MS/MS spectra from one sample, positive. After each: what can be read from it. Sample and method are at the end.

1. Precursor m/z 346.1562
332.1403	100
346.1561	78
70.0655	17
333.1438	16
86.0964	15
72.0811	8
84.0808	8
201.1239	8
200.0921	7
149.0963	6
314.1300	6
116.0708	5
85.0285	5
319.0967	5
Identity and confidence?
[M+H]+ of C18H20FN3O3; best candidate, uncertain: COC(=O)c1cn(C2CC2)c2cc(N3CCNCC3)c(F)cc2c1=O. RT = 140 s.
Peaks: 70.0655 = C4H8N+ | 72.0811 = C4H10N+ | 84.0808 = C5H10N+ | 85.0285 = C4H5O2+ | 86.0964 = C5H12N+ | 116.0708 = C5H10NO2+ | 149.0963 = C10H13O+ | 201.1239 = C9H17N2O3+ | 314.1300 = C17H17FN3O2+ | 332.1403 = C17H19FN3O3+ | 346.1561 = C18H21FN3O3+ (precursor)
Chance of each structure for C18H20FN3O3 [M+H]+: COC(=O)c1cn(C2CC2)c2cc(N3CCNCC3)c(F)cc2c1=O (66%) | CCn1cc(C(=O)OC)c(=O)c2cc(F)c(N3C=CNC(C)C3)cc21 (4%) | not listed (30%)

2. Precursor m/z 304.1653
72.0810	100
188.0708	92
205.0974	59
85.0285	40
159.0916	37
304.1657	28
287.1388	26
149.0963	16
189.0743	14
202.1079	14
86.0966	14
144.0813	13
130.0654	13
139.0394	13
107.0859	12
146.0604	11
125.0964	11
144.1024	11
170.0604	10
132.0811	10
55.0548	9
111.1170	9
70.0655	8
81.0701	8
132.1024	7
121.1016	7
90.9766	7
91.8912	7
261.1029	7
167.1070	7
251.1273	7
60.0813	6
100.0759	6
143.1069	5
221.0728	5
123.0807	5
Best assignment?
Likely Val-trp, CC(C)C(N)C(=O)NC(Cc1c[nH]c2ccccc12)C(=O)O or a close isomer (C16H21N3O3, [M+H]+). RT = 141 s.
Peaks: 55.0548 = C4H7+ | 60.0813 = C3H10N+ | 70.0655 = C4H8N+ | 72.0810 = C4H10N+ | 81.0701 = C6H9+ | 85.0285 = C4H5O2+ | 86.0966 = C5H12N+ | 100.0759 = C5H10NO+ | 107.0859 = C8H11+ | 111.1170 = C8H15+ | 121.1016 = C9H13+ | 123.0807 = C8H11O+ | 125.0964 = C8H13O+ | 130.0654 = C9H8N+ | 132.0811 = C9H10N+ | 132.1024 = C6H14NO2+ | 139.0394 = C7H7O3+ | 143.1069 = C8H15O2+ | 144.0813 = C10H10N+ | 144.1024 = C7H14NO2+ | 146.0604 = C9H8NO+ | 149.0963 = C10H13O+ | 159.0916 = C10H11N2+ | 167.1070 = C10H15O2+ | 170.0604 = C11H8NO+ | 188.0708 = C11H10NO2+ | 205.0974 = C11H13N2O2+ | 287.1388 = C16H19N2O3+ | 304.1657 = C16H22N3O3+ (precursor)
Chance of each structure for C16H21N3O3 [M+H]+: Val-trp, CC(C)C(N)C(=O)NC(Cc1c[nH]c2ccccc12)C(=O)O (27%) | tryptophylvaline, CC(C)C(NC(=O)C(N)Cc1c[nH]c2ccccc12)C(=O)O (4%) | 2-(2-aminopentanoylamino)-3-(1H-indol-3-yl)propanoic acid, CCCC(N)C(=O)NC(Cc1c[nH]c2ccccc12)C(=O)O (3%) | not listed (66%)

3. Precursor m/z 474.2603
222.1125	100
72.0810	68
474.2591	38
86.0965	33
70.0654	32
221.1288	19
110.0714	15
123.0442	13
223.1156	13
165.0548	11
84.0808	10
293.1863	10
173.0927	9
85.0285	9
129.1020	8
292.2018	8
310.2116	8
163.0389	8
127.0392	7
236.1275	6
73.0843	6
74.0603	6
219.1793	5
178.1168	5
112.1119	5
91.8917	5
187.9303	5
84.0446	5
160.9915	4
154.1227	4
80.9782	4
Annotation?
[M+H]+ of C25H35N3O6; a weak lead is NCCCCN(CCCNC(=O)CCc1ccc(O)c(O)c1)C(=O)CCc1ccc(O)c(O)c1 or something close to it. RT = 141 s.
Peaks: 70.0654 = C4H8N+ | 72.0810 = C4H10N+ | 74.0603 = C3H8NO+ | 84.0446 = C4H6NO+ | 84.0808 = C5H10N+ | 85.0285 = C4H5O2+ | 86.0965 = C5H12N+ | 110.0714 = C5H8N3+ | 112.1119 = C7H14N+ | 123.0442 = C7H7O2+ | 127.0392 = C6H7O3+ | 129.1020 = C6H13N2O+ | 154.1227 = C9H16NO+ | 163.0389 = C9H7O3+ | 165.0548 = C9H9O3+ | 173.0927 = C7H13N2O3+ | 221.1288 = C12H17N2O2+ | 222.1125 = C12H16NO3+ | 236.1275 = C13H18NO3+ | 292.2018 = C16H26N3O2+ | 293.1863 = C16H25N2O3+ | 474.2591 = C25H36N3O6+ (precursor)
Chance of each structure for C25H35N3O6 [M+H]+: NCCCCN(CCCNC(=O)CCc1ccc(O)c(O)c1)C(=O)CCc1ccc(O)c(O)c1 (31%) | Di-dihydrocaffeoyl spermidine, O=C(CCc1ccc(O)c(O)c1)NCCCCNCCCNC(=O)CCc1ccc(O)c(O)c1 (14%) | NCCCN(CCCCNC(=O)CCc1ccc(O)c(O)c1)C(=O)CCc1ccc(O)c(O)c1 (7%) | NCCCNCCCCN(C(=O)CCc1ccc(O)c(O)c1)C(=O)CCc1ccc(O)c(O)c1 (6%) | not listed (42%)

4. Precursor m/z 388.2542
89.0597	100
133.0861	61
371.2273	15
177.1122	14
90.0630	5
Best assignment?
[M+NH4]+ of C16H34O9, probably Octaethylene glycol, OCCOCCOCCOCCOCCOCCOCCOCCO. RT = 142 s.
Peaks: 89.0597 = C4H9O2+ (*CCOCCO) | 133.0861 = C6H13O3+ (*CCOCCOCCO) | 177.1122 = C8H17O4+ (*CCOCCOCCOCCO) | 371.2273 = C16H35O9+
Chance of each structure for C16H34O9 [M+NH4]+: Octaethylene glycol, OCCOCCOCCOCCOCCOCCOCCOCCO (90%) | not listed (10%)

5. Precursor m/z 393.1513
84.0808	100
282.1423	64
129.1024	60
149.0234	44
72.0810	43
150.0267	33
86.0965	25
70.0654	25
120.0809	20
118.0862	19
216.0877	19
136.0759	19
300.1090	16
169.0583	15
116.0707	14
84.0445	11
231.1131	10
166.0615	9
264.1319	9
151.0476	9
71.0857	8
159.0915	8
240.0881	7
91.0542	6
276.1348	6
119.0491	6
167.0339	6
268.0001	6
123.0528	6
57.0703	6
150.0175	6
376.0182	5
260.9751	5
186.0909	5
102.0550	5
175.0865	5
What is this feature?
Fragments with one fitting formula: 159.0915 C10H11N2+, 136.0759 C8H10NO+, 129.1024 C6H13N2O+, 120.0809 C8H10N+, 118.0862 C5H12NO2+, 116.0707 C5H10NO2+, 102.0550 C4H8NO2+, 91.0542 C7H7+, 86.0965 C5H12N+, 84.0808 C5H10N+, 84.0445 C4H6NO+, 72.0810 C4H10N+, 71.0857 C5H11+, 70.0654 C4H8N+, 57.0703 C4H9+. Often a marker: 136.0759 (tyrosine immonium), 120.0809 (phenylalanine immonium), 86.0965 (leucine or isoleucine immonium); isomers are possible. RT = 143 s

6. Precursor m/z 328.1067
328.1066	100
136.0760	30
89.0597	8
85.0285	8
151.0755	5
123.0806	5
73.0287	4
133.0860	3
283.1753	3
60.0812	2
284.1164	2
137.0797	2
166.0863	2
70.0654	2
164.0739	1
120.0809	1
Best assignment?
[M+Na]+ of C15H16FN3O3; best candidate, uncertain: NCCNc1cc2c(cc1F)c(=O)c(C(=O)O)cn2C1CC1. This ion alone may not settle the call. RT = 143 s.
Peaks: 60.0812 = C3H10N+ | 70.0654 = C4H8N+ | 73.0287 = C3H5O2+ | 85.0285 = C4H5O2+ | 120.0809 = C8H10N+ | 123.0806 = C8H11O+ | 151.0755 = C9H11O2+ | 166.0863 = C9H12NO2+ | 284.1164 = C14H16FN3NaO+ | 328.1066 = C15H16FN3NaO3+ (precursor)

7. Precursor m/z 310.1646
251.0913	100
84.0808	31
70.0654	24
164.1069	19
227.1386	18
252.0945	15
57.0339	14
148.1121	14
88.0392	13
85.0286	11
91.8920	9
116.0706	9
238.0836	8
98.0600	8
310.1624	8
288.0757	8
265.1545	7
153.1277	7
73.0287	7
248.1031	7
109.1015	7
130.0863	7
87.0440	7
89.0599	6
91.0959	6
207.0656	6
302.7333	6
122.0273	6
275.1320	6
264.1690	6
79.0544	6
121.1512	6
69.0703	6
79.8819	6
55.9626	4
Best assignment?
Best ion formula, uncertain: C16H24NO5+. Likely class: Cinnamic acids and derivatives. RT = 144 s.
Peaks: 57.0339 = C3H5O+ | 69.0703 = C5H9+ | 70.0654 = C4H8N+ | 73.0287 = C3H5O2+ | 79.0544 = C6H7+ | 84.0808 = C5H10N+ | 85.0286 = C4H5O2+ | 87.0440 = C4H7O2+ | 88.0392 = C3H6NO2+ | 89.0599 = C4H9O2+ | 98.0600 = C5H8NO+ | 109.1015 = C8H13+ | 116.0706 = C5H10NO2+ | 130.0863 = C6H12NO2+ | 148.1121 = C10H14N+ | 153.1277 = C10H17O+ | 164.1069 = C10H14NO+ | 207.0656 = C11H11O4+ | 251.0913 = C13H15O5+ | 310.1624 = C16H24NO5+ (precursor)

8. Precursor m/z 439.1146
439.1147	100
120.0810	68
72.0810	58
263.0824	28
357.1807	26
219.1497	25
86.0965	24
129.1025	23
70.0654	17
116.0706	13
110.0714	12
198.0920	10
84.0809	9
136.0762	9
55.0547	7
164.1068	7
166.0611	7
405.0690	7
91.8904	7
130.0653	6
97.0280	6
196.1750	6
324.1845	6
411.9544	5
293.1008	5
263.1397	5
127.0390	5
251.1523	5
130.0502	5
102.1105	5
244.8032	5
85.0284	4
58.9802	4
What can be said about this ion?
Tentative formulas, best first: C23H15N6O4+ (score 0.23, explains 81%). Mass differences fit C6H8O6 to 263.0824. Fragments with one fitting formula: 164.1068 C10H14NO+, 136.0762 C8H10NO+, 130.0653 C9H8N+, 130.0502 C5H8NO3+, 129.1025 C6H13N2O+, 127.0390 C6H7O3+, 120.0810 C8H10N+, 116.0706 C5H10NO2+, 110.0714 C5H8N3+, 97.0280 C5H5O2+, 86.0965 C5H12N+, 85.0284 C4H5O2+, 84.0809 C5H10N+, 72.0810 C4H10N+, 70.0654 C4H8N+, 55.0547 C4H7+. Often a marker: 120.0810 (phenylalanine immonium), 110.0714 (histidine immonium), 86.0965 (leucine or isoleucine immonium); isomers are possible. RT = 144 s

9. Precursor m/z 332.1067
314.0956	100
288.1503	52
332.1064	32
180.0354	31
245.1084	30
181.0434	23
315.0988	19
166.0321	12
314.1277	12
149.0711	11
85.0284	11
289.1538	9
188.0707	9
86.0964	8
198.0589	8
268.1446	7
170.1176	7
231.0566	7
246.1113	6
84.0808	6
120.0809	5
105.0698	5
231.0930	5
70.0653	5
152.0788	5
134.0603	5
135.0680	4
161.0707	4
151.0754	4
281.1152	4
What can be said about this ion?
Likely formula C16H17N3O3S ([M+H]+, ion C16H18N3O3S+). This scan alone may not settle the call. RT = 144 s.
Peaks: 70.0653 = C4H8N+ | 84.0808 = C5H10N+ | 85.0284 = C4H5O2+ | 86.0964 = C5H12N+ | 105.0698 = C8H9+ | 120.0809 = C8H10N+ | 134.0603 = C8H8NO+ | 149.0711 = C8H9N2O+ | 151.0754 = C9H11O2+ | 161.0707 = C9H9N2O+ | 166.0321 = C8H8NOS+ | 180.0354 = C8H8N2OS+• | 181.0434 = C8H9N2OS+ | 188.0707 = C11H10NO2+ | 198.0589 = C9H12NO2S+ | 268.1446 = C16H18N3O+ | 314.0956 = C16H16N3O2S+ | 332.1064 = C16H18N3O3S+ (precursor)
Chance of each structure for C16H17N3O3S [M+H]+: COc1ccc2nc(SCc3[nH]cc(C)c(=O)c3CO)[nH]c2c1 (in silico) (13%) | COc1ccc2nc(S(=O)Cc3[nH]cc(C)c(=O)c3C)[nH]c2c1 (4%) | not listed (83%)

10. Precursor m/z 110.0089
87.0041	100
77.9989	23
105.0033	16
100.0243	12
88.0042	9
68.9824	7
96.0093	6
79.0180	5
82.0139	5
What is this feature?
Probably not a sample metabolite as such: magnesium adduct ion, MgC3H4NO2+. RT = 146 s

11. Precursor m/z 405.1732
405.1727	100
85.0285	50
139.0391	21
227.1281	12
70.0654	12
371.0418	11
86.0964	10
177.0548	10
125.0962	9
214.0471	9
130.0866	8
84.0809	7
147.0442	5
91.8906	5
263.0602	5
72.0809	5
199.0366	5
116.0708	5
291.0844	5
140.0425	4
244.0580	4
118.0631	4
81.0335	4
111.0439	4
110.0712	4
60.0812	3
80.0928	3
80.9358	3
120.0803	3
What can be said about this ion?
Fragments with one fitting formula: 139.0391 C7H7O3+, 130.0866 C6H12NO2+, 125.0962 C8H13O+, 116.0708 C5H10NO2+, 111.0439 C6H7O2+, 110.0712 C5H8N3+, 86.0964 C5H12N+, 85.0285 C4H5O2+, 84.0809 C5H10N+, 81.0335 C5H5O+, 72.0809 C4H10N+, 70.0654 C4H8N+, 60.0812 C3H10N+. Often a marker: 86.0964 (leucine or isoleucine immonium), 85.0285 (the acylcarnitine marker), 70.0654 (proline immonium); isomers are possible. RT = 146 s

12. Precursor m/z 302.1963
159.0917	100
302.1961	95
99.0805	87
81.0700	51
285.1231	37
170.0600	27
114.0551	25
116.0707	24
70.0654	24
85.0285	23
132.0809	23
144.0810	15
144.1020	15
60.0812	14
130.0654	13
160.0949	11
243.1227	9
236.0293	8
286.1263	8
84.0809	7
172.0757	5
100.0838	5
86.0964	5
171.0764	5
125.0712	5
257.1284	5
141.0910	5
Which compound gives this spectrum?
Likely formula C15H27NO5 ([M+H]+, ion C15H28NO5+). This scan alone may not settle the call. RT = 146 s.
Peaks: 60.0812 = C3H10N+ | 70.0654 = C4H8N+ | 81.0700 = C6H9+ | 84.0809 = C5H10N+ | 85.0285 = C4H5O2+ | 86.0964 = C5H12N+ | 99.0805 = C6H11O+ | 114.0551 = C5H8NO2+ | 116.0707 = C5H10NO2+ | 130.0654 = C9H8N+ | 132.0809 = C9H10N+ | 141.0910 = C8H13O2+ | 144.0810 = C10H10N+ | 144.1020 = C7H14NO2+ | 243.1227 = C12H19O5+ | 302.1961 = C15H28NO5+ (precursor)
Chance of each structure for C15H27NO5 [M+H]+: CC1CCCC(CC(=O)OC(CC(=O)[O-])C[N+](C)(C)C)O1 (in silico) (10%) | not listed (90%)

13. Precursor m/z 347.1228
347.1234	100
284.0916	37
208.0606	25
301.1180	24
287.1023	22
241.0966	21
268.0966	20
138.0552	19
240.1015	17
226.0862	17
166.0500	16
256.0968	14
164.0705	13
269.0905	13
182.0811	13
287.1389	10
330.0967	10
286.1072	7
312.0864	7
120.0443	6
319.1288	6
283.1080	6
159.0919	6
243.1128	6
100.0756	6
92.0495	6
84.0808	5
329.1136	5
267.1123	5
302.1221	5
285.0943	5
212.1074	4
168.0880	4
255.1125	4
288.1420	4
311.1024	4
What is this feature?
Best ion formula, uncertain: C17H19N2O6+. RT = 147 s.
Peaks: 84.0808 = C5H10N+ | 92.0495 = C6H6N+ | 100.0756 = C5H10NO+ | 120.0443 = C7H6NO+ | 138.0552 = C7H8NO2+ | 159.0919 = C10H11N2+ | 164.0705 = C9H10NO2+ | 166.0500 = C8H8NO3+ | 182.0811 = C9H12NO3+ | 208.0606 = C10H10NO4+ | 212.1074 = C14H14NO+ | 226.0862 = C14H12NO2+ | 240.1015 = C15H14NO2+ | 241.0966 = C14H13N2O2+ | 243.1128 = C14H15N2O2+ | 255.1125 = C15H15N2O2+ | 256.0968 = C15H14NO3+ | 267.1123 = C16H15N2O2+ | 268.0966 = C16H14NO3+ | 269.0905 = C12H15NO6+• | 283.1080 = C16H15N2O3+ | 284.0916 = C16H14NO4+ | 286.1072 = C16H16NO4+ | 287.1023 = C15H15N2O4+ | 301.1180 = C16H17N2O4+ | 311.1024 = C17H15N2O4+ | 312.0864 = C17H14NO5+ | 319.1288 = C16H19N2O5+ | 329.1136 = C17H17N2O5+ | 330.0967 = C17H16NO6+ | 347.1234 = C17H19N2O6+ (precursor)

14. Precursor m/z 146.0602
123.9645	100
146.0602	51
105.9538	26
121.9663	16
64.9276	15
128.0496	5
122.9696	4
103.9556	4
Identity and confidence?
Best ion formula, uncertain: C9H8NO+. Much of the strong signal is not assigned to this ion. RT = 147 s

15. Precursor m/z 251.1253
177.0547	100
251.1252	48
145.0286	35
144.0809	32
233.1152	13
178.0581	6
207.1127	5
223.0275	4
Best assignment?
Likely formula C12H20O4 ([M+Na]+, ion C12H20NaO4+). Much of the strong signal is not assigned to this ion. RT = 148 s

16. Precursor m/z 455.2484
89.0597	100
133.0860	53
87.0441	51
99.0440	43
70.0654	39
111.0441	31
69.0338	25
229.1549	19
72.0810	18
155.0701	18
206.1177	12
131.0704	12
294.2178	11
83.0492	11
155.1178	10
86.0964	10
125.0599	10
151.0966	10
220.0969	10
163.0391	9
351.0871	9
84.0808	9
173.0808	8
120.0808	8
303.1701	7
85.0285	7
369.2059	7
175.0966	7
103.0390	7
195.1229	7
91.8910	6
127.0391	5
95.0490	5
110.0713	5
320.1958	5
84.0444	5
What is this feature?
Fragments with one fitting formula: 173.0808 C8H13O4+, 155.1178 C8H15N2O+, 155.0701 C8H11O3+, 151.0966 C6H15O4+, 133.0860 C6H13O3+, 131.0704 C6H11O3+, 127.0391 C6H7O3+, 125.0599 C7H9O2+, 120.0808 C8H10N+, 111.0441 C6H7O2+, 110.0713 C5H8N3+, 103.0390 C4H7O3+, 99.0440 C5H7O2+, 95.0490 C6H7O+, 89.0597 C4H9O2+, 87.0441 C4H7O2+, 86.0964 C5H12N+, 85.0285 C4H5O2+, 84.0808 C5H10N+, 84.0444 C4H6NO+, 83.0492 C5H7O+, 72.0810 C4H10N+, 70.0654 C4H8N+, 69.0338 C4H5O+. Often a marker: 133.0860 (polyethylene glycol unit), 89.0597 (polyethylene glycol unit), 70.0654 (proline immonium); isomers are possible. RT = 149 s

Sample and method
Sample origin: Homo sapiens
Acquired on: Q Exactive
Study design: The design supports comparisons over treatment time and between disease groups.
Preparation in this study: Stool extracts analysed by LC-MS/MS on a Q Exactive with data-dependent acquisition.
Sample metadata: clinical group: Crohn's disease; material: feces; time: week 6
Study: Untargeted Metabolomics Samples UCSD
Repository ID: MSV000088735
